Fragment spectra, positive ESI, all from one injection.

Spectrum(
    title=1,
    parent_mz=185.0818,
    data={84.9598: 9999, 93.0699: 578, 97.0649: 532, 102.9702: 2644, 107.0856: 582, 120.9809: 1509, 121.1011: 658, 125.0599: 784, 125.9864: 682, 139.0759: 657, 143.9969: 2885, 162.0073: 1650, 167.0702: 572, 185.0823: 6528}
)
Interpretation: Likely formula C9H12O4 ([M+H]+, ion C9H13O4+). Much of the strong signal is not assigned to this ion. It comes off at 4.9 min.

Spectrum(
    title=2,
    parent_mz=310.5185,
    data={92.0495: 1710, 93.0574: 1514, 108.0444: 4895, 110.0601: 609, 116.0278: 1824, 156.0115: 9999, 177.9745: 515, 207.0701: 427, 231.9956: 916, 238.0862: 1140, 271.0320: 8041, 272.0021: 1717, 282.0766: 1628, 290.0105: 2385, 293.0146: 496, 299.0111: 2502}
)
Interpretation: Fragments with one fitting formula: 110.0601 C6H8NO+, 108.0444 C6H6NO+, 92.0495 C6H6N+. No formula scored well. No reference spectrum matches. It comes off at 4.2 min.

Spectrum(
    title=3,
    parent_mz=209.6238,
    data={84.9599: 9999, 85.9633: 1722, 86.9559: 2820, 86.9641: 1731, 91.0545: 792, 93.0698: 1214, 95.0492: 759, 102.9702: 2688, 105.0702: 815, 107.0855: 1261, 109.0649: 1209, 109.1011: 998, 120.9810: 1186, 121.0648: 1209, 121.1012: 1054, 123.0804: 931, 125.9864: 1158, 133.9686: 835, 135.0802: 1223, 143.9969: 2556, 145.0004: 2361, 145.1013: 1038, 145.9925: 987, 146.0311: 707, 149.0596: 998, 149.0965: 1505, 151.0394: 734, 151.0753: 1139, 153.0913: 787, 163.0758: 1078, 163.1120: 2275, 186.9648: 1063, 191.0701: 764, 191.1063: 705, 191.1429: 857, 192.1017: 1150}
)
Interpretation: No formula scored well. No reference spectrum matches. It comes off at 4.1 min.

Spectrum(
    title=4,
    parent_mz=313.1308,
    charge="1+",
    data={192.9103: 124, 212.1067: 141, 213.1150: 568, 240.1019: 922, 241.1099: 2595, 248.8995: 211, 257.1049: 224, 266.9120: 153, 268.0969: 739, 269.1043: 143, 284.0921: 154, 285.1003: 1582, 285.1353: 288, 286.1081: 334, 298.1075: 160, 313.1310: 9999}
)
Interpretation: Losses from the precursor: CO to 285.1353, C2H4 to 285.1003. No formula scored well. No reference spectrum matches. It comes off at 4.4 min.

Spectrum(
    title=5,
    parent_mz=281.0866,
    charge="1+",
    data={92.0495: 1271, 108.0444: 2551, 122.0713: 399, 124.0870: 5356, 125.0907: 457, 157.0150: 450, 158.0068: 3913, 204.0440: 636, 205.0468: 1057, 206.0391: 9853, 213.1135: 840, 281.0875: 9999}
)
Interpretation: Fragments with one fitting formula: 124.0870 C6H10N3+, 108.0444 C6H6NO+, 92.0495 C6H6N+. No formula scored well. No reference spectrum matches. It comes off at 4.0 min.

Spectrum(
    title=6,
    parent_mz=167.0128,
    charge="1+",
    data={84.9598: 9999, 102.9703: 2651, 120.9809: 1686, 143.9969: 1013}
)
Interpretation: Reads as inorganic or metal-containing ion. It comes off at 4.3 min.

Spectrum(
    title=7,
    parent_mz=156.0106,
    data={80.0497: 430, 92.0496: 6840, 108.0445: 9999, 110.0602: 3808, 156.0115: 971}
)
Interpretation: Fragments with one fitting formula: 108.0445 C6H6NO+, 92.0496 C6H6N+. No formula scored well. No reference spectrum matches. It comes off at 4.2 min.

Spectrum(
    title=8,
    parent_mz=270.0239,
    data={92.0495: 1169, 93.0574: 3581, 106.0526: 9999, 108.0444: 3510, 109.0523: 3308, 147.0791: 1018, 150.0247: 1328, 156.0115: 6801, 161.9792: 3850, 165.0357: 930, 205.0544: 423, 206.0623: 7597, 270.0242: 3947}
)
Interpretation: Fragments with one fitting formula: 108.0444 C6H6NO+. No formula scored well. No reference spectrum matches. It comes off at 4.3 min.

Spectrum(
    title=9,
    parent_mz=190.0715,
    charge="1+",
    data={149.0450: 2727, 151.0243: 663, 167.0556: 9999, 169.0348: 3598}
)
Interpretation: Reads as siloxane background ion. It comes off at 4.7 min.

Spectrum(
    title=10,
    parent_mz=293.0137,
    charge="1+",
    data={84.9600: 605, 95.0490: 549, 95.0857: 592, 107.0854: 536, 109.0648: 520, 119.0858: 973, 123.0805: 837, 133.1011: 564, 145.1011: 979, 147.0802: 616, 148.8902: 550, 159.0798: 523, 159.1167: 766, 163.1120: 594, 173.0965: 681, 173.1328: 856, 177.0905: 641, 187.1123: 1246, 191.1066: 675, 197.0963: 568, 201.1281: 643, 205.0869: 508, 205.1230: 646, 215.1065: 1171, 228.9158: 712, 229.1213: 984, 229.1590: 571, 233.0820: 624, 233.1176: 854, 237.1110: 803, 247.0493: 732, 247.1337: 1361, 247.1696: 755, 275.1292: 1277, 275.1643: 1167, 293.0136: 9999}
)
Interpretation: The ion is C9H10N4NaO2S2+. This ion alone may not settle the call. It comes off at 4.4 min.

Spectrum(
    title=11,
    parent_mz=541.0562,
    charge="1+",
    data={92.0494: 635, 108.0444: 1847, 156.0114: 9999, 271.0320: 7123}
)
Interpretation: Possibly a dimer of the ion at 271.0320. Fragments with one fitting formula: 108.0444 C6H6NO+, 92.0494 C6H6N+. No formula scored well. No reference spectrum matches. It comes off at 4.3 min.

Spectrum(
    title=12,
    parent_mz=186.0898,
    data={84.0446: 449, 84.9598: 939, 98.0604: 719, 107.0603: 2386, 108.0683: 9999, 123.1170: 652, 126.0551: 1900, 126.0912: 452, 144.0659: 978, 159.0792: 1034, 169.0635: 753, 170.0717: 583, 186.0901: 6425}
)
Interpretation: Losses from the precursor: HCN to 159.0792. Fragments with one fitting formula: 170.0717 C10H8N3+, 98.0604 C5H8NO+. No formula scored well. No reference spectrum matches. It comes off at 4.9 min.

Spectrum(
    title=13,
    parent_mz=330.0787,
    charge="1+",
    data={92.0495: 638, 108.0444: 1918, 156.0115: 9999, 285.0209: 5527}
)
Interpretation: Losses from the precursor: C2H7N to 285.0209. Fragments with one fitting formula: 108.0444 C6H6NO+, 92.0495 C6H6N+. Tentative formulas, best first: C9H20N3O6S2+, score 0.47. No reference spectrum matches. It comes off at 4.9 min.

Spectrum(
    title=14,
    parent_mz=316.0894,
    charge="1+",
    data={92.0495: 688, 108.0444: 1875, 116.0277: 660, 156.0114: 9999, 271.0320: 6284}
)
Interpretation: Losses from the precursor: C2H7N to 271.0320. Tentative formulas, best first: C16H12F2N3O2+, score 0.53. If right, neutral C16H11F2N3O2, [M+H]+. If C16H12F2N3O2+: main product ions: 108.0444 C6H6NO+, 92.0495 C6H6N+. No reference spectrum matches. It comes off at 4.2 min.

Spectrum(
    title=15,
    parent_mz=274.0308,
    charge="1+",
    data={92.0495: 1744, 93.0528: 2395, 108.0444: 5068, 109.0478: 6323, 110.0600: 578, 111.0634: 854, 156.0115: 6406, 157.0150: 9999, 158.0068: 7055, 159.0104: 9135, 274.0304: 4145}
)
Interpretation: Fragments with one fitting formula: 108.0444 C6H6NO+, 92.0495 C6H6N+. No formula scored well. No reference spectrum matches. It comes off at 4.2 min.

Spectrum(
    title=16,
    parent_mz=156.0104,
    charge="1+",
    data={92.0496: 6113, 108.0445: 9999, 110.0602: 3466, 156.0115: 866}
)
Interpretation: Fragments with one fitting formula: 108.0445 C6H6NO+, 92.0496 C6H6N+. No formula scored well. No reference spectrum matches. It comes off at 4.9 min.

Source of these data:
Instrument: Q Exactive
Study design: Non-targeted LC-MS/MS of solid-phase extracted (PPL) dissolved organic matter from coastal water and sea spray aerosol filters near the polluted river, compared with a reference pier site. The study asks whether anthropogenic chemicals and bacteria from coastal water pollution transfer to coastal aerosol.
Run type: blank
Title: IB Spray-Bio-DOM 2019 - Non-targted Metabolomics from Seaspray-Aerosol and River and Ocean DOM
